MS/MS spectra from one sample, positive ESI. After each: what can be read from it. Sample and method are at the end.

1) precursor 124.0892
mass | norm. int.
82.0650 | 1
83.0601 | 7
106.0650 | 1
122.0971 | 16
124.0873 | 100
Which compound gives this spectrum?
Best ion formula, uncertain: C6H10N3+. tR 20.5 min.

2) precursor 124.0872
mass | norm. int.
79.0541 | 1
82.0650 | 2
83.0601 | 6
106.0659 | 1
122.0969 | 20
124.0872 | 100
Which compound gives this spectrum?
Best ion formula, uncertain: C6H10N3+. tR 20.6 min.

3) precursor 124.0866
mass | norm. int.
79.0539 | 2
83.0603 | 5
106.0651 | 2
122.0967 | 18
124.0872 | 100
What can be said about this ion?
C6H10N3+; most likely C6H9N3 as [M+H]+. No structure assigned. tR 20.6 min.

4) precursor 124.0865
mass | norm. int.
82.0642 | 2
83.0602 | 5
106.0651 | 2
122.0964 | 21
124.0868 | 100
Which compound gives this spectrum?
Composition C6H10N3+; not identified further. This scan alone may not settle the call. tR 20.7 min.

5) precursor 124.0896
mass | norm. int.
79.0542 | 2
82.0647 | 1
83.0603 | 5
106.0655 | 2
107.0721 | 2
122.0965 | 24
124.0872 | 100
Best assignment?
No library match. No confident formula. Small ions: 79.0542 C6H7+. tR 20.8 min.

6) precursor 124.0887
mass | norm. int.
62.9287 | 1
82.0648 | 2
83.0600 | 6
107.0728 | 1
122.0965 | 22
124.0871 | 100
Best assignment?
Best ion formula, uncertain: C6H10N3+. tR 20.9 min.

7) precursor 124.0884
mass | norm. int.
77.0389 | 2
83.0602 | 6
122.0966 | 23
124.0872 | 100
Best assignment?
Best ion formula, uncertain: C6H10N3+. tR 21.0 min.

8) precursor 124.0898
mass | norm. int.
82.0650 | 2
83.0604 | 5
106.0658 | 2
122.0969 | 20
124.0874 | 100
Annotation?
Best ion formula, uncertain: C6H10N3+. tR 21.0 min.

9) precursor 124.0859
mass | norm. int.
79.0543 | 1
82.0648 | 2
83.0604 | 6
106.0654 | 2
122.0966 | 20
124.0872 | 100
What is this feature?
C6H10N3+; most likely C6H9N3 as [M+H]+. No structure assigned. tR 21.1 min.

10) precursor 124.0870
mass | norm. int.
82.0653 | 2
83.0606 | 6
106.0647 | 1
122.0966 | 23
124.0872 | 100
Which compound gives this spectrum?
C6H10N3+; most likely C6H9N3 as [M+H]+. No structure assigned. tR 21.1 min.

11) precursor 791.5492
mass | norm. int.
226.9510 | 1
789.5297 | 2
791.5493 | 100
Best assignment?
Composition C40H80NaO13+; not identified further. Another ion of the same compound would help confirm this. tR 21.1 min.

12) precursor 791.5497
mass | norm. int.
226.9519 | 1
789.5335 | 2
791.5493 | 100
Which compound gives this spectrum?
Composition C40H80NaO13+; not identified further. Another ion of the same compound would help confirm this. tR 21.1 min.

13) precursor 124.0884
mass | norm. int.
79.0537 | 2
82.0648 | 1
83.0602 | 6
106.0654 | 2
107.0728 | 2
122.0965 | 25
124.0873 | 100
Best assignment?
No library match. No confident formula. Small ions: 83.0602 C4H7N2+, 82.0648 C5H8N+, 79.0537 C6H7+. tR 21.1 min.

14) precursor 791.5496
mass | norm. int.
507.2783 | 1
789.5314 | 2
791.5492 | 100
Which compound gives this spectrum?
Composition C40H80NaO13+; not identified further. Another ion of the same compound would help confirm this. tR 21.1 min.

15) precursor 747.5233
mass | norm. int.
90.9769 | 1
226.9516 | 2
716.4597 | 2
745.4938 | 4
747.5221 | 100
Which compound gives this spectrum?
Best ion formula, uncertain: C38H76NaO12+. Another ion of the same compound would help confirm this. tR 21.1 min.

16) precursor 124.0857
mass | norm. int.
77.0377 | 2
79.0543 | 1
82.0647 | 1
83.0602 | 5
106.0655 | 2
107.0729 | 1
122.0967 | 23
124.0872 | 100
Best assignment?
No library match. No confident formula. Small ions: 83.0602 C4H7N2+, 82.0647 C5H8N+, 79.0543 C6H7+, 77.0377 C6H5+. tR 21.4 min.

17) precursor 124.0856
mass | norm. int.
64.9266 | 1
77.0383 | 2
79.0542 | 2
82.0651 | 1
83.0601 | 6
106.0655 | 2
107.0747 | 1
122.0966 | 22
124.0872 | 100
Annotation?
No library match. No confident formula. Small ions: 83.0601 C4H7N2+, 82.0651 C5H8N+, 79.0542 C6H7+, 77.0383 C6H5+. tR 21.4 min.

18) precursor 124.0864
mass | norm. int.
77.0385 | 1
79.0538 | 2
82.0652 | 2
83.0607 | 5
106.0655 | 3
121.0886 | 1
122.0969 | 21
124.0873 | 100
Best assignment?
Best ion formula, uncertain: C6H10N3+. This scan alone may not settle the call. tR 21.4 min.

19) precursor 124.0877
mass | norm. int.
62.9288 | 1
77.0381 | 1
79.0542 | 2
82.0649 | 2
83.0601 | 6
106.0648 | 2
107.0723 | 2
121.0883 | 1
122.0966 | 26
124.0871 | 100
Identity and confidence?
Best ion formula, uncertain: C6H10N3+. tR 21.5 min.

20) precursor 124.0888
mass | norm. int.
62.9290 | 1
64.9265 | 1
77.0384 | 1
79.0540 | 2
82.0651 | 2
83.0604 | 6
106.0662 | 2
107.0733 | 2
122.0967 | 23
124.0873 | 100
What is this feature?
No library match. No confident formula. Small ions: 83.0604 C4H7N2+, 82.0651 C5H8N+, 79.0540 C6H7+. tR 21.5 min.

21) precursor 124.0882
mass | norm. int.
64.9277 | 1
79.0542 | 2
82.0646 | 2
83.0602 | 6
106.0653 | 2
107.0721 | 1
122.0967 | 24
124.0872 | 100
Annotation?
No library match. No confident formula. Small ions: 83.0602 C4H7N2+, 82.0646 C5H8N+, 79.0542 C6H7+. tR 21.6 min.

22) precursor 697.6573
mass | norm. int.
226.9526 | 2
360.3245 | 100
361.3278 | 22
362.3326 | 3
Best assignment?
Tentatively the lipid FA 22:1 amide (C22H43NO, [2M+Na]+). Another ion of the same compound would help confirm this. (p = 0.54). tR 21.7 min.

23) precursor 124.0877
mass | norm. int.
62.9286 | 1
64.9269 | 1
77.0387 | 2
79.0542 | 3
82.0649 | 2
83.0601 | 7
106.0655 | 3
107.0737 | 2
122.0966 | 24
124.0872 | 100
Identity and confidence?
Best ion formula, uncertain: C6H10N3+. tR 21.7 min.

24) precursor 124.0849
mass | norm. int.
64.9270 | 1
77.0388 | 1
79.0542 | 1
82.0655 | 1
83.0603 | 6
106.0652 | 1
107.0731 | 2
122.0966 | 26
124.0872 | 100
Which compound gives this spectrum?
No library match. No confident formula. Small ions: 83.0603 C4H7N2+, 79.0542 C6H7+. tR 21.7 min.

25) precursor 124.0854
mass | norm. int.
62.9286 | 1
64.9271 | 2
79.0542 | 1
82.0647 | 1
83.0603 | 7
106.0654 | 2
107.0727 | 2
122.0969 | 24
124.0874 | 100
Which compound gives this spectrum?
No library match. No confident formula. Small ions: 83.0603 C4H7N2+, 82.0647 C5H8N+, 79.0542 C6H7+. tR 21.9 min.

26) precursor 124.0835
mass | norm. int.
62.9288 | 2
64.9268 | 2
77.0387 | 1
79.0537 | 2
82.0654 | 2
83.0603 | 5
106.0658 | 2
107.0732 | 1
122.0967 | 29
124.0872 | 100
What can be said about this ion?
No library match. No confident formula. tR 22.0 min.

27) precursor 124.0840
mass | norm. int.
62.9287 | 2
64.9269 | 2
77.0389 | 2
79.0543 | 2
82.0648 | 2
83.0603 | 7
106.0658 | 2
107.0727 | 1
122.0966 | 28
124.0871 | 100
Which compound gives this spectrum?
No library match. No confident formula. tR 22.1 min.

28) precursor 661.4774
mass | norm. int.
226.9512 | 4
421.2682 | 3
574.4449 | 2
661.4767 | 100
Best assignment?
Best ion formula, uncertain: C36H66N2NaO7+. Likely class: Carboxylic acids and derivatives. (p = 0.68). tR 22.2 min.
Chance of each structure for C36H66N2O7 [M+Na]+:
  CC(C)CCCCCCCC=CCCC(=O)OC(CCCCCCCCCCC(C)C)CC(=O)NCC(=O)NC(CO)C(=O)O 0.35
  something else 0.65

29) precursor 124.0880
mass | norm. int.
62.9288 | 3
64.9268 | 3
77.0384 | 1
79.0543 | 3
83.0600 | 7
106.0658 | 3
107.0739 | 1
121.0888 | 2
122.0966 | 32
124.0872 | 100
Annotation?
Best ion formula, uncertain: C6H10N3+. tR 22.2 min.

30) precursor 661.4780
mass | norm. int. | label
90.9770 | 2 | 
226.9528 | 2 | 
421.2696 | 3 | 
574.4480 | 2 | C35H60NO5+
643.4697 | 2 | C36H64N2NaO6+
661.4777 | 100 | C36H66N2NaO7+ precursor
Identity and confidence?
Tentatively CC(C)CCCCCCCC=CCCC(=O)OC(CCCCCCCCCCC(C)C)CC(=O)NCC(=O)NC(CO)C(=O)O or a related isomer (C36H66N2O7, [M+Na]+). (p = 0.66). tR 22.2 min.
Chance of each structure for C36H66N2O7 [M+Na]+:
  CC(C)CCCCCCCC=CCCC(=O)OC(CCCCCCCCCCC(C)C)CC(=O)NCC(=O)NC(CO)C(=O)O 0.66
  something else 0.34

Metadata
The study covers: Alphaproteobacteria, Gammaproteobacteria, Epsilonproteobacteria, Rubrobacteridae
MS platform: maXis
Study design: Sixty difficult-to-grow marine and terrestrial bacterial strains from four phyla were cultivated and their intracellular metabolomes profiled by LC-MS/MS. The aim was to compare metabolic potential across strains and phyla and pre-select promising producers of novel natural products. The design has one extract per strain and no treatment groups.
Material: bacterial cells
Extract: acetone extract of biomass
Method: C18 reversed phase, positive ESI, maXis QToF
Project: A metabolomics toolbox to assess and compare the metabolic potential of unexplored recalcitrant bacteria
